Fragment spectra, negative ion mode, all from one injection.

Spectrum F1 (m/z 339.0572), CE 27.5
57.035	11	C3H5O-
59.014	14	C2H3O2-
71.014	29	C3H3O2-
72.993	6	C2HO3-
78.959	22
85.030	30	C4H5O2-
87.009	43	C3H3O3-
89.024	9	C3H5O3-
96.970	5
101.024	7	C4H5O3-
115.004	59	C4H3O4-
129.019	13	C5H5O4-
133.014	82	C4H5O5-
133.051	50	C5H9O4-
147.030	100	C5H7O5-
241.012	9
ID: Ion formula probably C11H15O12-.

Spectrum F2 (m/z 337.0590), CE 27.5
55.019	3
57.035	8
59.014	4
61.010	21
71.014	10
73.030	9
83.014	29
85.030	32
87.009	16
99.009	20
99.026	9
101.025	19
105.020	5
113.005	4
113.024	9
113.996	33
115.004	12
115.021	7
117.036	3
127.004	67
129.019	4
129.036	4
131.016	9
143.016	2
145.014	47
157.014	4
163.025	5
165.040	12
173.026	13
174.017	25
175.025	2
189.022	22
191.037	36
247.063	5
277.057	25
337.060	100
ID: Fragments with one fitting formula: 127.004 C5H3O4-, 115.004 C4H3O4-, 113.024 C5H5O3-, 105.020 C3H5O4-, 101.025 C4H5O3-, 99.009 C4H3O3-, 87.009 C3H3O3-, 85.030 C4H5O2-, 83.014 C4H3O2-, 73.030 C3H5O2-, 71.014 C3H3O2-, 59.014 C2H3O2-, 57.035 C3H5O-.

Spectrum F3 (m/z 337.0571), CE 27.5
67.019	5	C4H3O-
72.993	4	C2HO3-
83.014	5	C4H3O2-
85.030	20	C4H5O2-
111.009	100	C5H3O3-
154.999	11
173.009	17	C6H5O6-
175.025	4
ID: Tentatively O=C(O)CC(C(=O)O)C(OC(=O)C=Cc1ccc(O)cc1)C(=O)O or a related isomer (C15H14O9, [M-H]-).
Possible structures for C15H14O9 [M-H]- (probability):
O=C(O)CC(C(=O)O)C(OC(=O)C=Cc1ccc(O)cc1)C(=O)O (34%)
O=C(O)CC(CC(=O)O)(OC(=O)C=Cc1ccc(O)cc1)C(=O)O (in silico) (4%)
something else (62%)

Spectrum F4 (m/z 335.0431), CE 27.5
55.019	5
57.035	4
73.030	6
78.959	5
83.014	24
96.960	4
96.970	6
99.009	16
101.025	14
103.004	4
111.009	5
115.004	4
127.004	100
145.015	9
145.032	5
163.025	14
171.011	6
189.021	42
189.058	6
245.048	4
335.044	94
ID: Fragments with one fitting formula: 145.015 C5H5O5-, 127.004 C5H3O4-, 101.025 C4H5O3-, 99.009 C4H3O3-, 83.014 C4H3O2-, 73.030 C3H5O2-. Ranked ion formulas (unconfirmed): C6H16N4O8PS- (100% of fragment height).

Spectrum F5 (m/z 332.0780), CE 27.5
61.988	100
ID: Ion formula probably C16H14NO7-.

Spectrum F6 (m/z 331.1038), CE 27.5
110.001	7
125.024	12	C6H5O3-
137.996	9
153.019	100	C7H5O4-
167.035	6	C8H7O4-
168.006	4
168.043	31	C8H8O4-•
169.051	4	C8H9O4-
ID: Tentatively Koaburaside, COc1cc(OC2OC(CO)C(O)C(O)C2O)cc(OC)c1O or a related isomer (C14H20O9, [M-H]-). Class: Organooxygen compounds.
Possible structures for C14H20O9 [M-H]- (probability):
Koaburaside, COc1cc(OC2OC(CO)C(O)C(O)C2O)cc(OC)c1O (41%)
Leonuriside A, COc1cc(O)cc(OC)c1OC1OC(CO)C(O)C(O)C1O (7%)
something else (52%)

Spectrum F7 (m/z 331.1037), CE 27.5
59.014	5	C2H3O2-
71.014	4
87.009	5	C3H3O3-
96.960	100
99.045	4
107.014	4
122.037	3
123.045	3
124.017	6
125.024	42	C6H5O3-
139.040	88	C7H7O3-
143.035	4
147.033	9
149.996	9
151.004	11
153.019	5	C7H5O4-
161.046	14	C6H9O5-
168.006	22	C7H4O5-•
168.043	4
169.014	16	C7H5O5-
169.051	94	C8H9O4-
189.067	4
233.058	4
331.105	20	C14H19O9- (precursor)
ID: Likely formula C14H20O9 ([M-H]-, ion C14H19O9-).
Possible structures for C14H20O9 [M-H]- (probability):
OCCc1cc(O)c(OC2OC(CO)C(O)C(O)C2O)c(O)c1 (in silico) (9%)
OCCc1cc(O)c(O)c(OC2OC(CO)C(O)C(O)C2O)c1 (in silico) (4%)
something else (87%)

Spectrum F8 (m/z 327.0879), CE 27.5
57.035	2	C3H5O-
59.014	12	C2H3O2-
61.923	2
71.014	2	C3H3O2-
85.030	10	C4H5O2-
87.009	4	C3H3O3-
93.035	31	C6H5O-
96.993	7	C4HO3-
105.035	3	C7H5O-
109.030	5	C6H5O2-
117.034	3	C8H5O-
119.050	41	C8H7O-
123.045	4	C7H7O2-
131.050	8	C9H7O-
133.030	47	C8H5O2-
134.038	4
137.024	3	C7H5O3-
143.050	23	C10H7O-
145.030	4	C9H5O2-
149.009	10	C4H5O6-
151.040	4	C8H7O3-
153.164	2
163.040	13	C9H7O3-
165.020	3	C8H5O4-
165.055	25	C9H9O3-
195.030	15	C9H7O5-
211.076	12	C14H11O2-
235.076	9	C16H11O2- (loss of C2H4O4)
237.092	10	C16H13O2- (loss of C2H2O4)
265.067	2
265.088	28	C17H13O3- (loss of CH2O3)
309.077	5	C18H13O5- (loss of H2O)
327.087	100	C18H15O6- (precursor)
ID: Tentatively 2,4-bis(4-hydroxyphenyl)cyclobutane-1,3-dicarboxylic acid, O=C(O)C1C(c2ccc(O)cc2)C(C(=O)O)C1c1ccc(O)cc1 or a related isomer (C18H16O6, [M-H]-).
Possible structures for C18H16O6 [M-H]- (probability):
2,4-bis(4-hydroxyphenyl)cyclobutane-1,3-dicarboxylic acid, O=C(O)C1C(c2ccc(O)cc2)C(C(=O)O)C1c1ccc(O)cc1 (38%)
O=C(O)C1C(C(=O)O)C(c2ccc(O)cc2)C1c1ccc(O)cc1 (10%)
2,4-bis(2-hydroxyphenyl)cyclobutane-1,3-dicarboxylic acid, O=C(O)C1C(c2ccccc2O)C(C(=O)O)C1c1ccccc1O (3%)
something else (49%)

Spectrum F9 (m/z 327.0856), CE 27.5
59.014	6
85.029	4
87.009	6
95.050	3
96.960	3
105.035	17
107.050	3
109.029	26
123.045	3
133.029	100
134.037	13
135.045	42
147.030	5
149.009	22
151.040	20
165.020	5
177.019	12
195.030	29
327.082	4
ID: Ranked ion formulas (unconfirmed): C11H20O9P- (92% of fragment height); C10H19N2O8S- (95% of fragment height). If C11H20O9P-: main product ions: 195.030 C9H7O5-, 177.019 C9H5O4-, 165.020 C8H5O4-, 151.040 C8H7O3-, 149.009 C4H5O6-, 147.030 C5H7O5-, 135.045 C8H7O2-, 133.029 C8H5O2-, 109.029 C6H5O2-, 105.035 C7H5O-, 87.009 C3H3O3-, 59.014 C2H3O2-.

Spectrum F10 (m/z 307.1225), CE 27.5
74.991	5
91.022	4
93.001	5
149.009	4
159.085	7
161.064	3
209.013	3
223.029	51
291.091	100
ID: Ranked ion formulas (unconfirmed): C13H23O6S- (92% of fragment height). If right, neutral C13H24O6S, [M-H]-. If C13H23O6S-: fragment formulas: 291.091 C12H19O6S-, 223.029 C7H11O6S-, 159.085 C8H15OS-, 93.001 C2H5O2S-, 91.022 C3H7OS-, 74.991 C2H3OS-.

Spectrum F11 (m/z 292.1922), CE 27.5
156.140	100	C9H18NO- from *NC(=O)CCCCCCCC
200.129	4	C10H18NO3- (loss of C7H8)
ID: [M-H]- of C17H27NO3, probably Nonivamide, CCCCCCCCC(=O)NCc1ccc(O)c(OC)c1.
Possible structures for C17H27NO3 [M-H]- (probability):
Nonivamide, CCCCCCCCC(=O)NCc1ccc(O)c(OC)c1 (73%)
Nordihydrocapsaicin, COc1cc(CNC(=O)CCCCCC(C)C)ccc1O (16%)
something else (11%)

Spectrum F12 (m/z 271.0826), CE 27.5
109.030	100	C6H5O2-
ID: The ion is C12H15O7-.

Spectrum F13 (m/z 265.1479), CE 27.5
96.960	100	HO4S-
265.148	64	C12H25O4S- (precursor)
ID: [M-H]- of C12H26O4S; probably Dodecyl sulfate, CCCCCCCCCCCCOS(=O)(=O)O or a near isomer.
Possible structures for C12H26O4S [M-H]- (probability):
Dodecyl sulfate, CCCCCCCCCCCCOS(=O)(=O)O (80%)
something else (20%)

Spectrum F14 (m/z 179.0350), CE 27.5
59.014	14	C2H3O2- acetate or sugar cross-ring ion
71.014	10	C3H3O2-
89.024	5
96.960	3
134.037	8
135.045	100	C8H7O2- (loss of CO2)
179.035	13	C9H7O4- (precursor)
ID: [M-H]- of C9H8O4, probably Caffeic acid, O=C(O)C=Cc1ccc(O)c(O)c1.
Possible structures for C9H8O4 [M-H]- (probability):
Caffeic acid, O=C(O)C=Cc1ccc(O)c(O)c1 (86%)
something else (14%)

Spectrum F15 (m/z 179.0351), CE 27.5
59.014	15	C2H3O2- acetate or sugar cross-ring ion
71.014	10	C3H3O2-
89.024	5
134.037	9
135.045	100	C8H7O2- (loss of CO2)
179.035	13	C9H7O4- (precursor)
ID: [M-H]- of C9H8O4, probably Caffeic acid, O=C(O)C=Cc1ccc(O)c(O)c1. Class: Cinnamic acids and derivatives.
Possible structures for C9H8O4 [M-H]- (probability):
Caffeic acid, O=C(O)C=Cc1ccc(O)c(O)c1 (86%)
something else (14%)

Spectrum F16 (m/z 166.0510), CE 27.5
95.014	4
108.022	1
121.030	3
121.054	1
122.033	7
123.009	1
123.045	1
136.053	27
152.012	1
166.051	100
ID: Likely formula C8H9NO3 ([M-H]-, ion C8H8NO3-).

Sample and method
Species named by the depositors: Cercis glabra
Mass spectrometer: Q Exactive
Project: Reference metabolome of Cercis glabra, several tissues, redundant spectra removed
